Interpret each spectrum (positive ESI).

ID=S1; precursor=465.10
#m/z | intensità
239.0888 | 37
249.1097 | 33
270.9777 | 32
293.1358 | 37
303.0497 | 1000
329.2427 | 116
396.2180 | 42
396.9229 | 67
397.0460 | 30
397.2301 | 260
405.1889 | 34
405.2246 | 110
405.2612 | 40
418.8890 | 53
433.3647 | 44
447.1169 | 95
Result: Not annotated.

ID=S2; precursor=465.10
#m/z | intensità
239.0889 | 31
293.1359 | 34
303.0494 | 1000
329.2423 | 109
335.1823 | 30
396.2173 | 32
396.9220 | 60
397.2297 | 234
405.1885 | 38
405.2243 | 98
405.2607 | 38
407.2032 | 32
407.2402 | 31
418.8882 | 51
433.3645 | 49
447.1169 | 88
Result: Unassigned.

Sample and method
Instrument: LTQ Orbitrap
Material: polyphenol standard compound
Run type: standard
Extract: 75% methanol with 0.1% formic acid
Data set: MSn study of polyphenol standards
Repository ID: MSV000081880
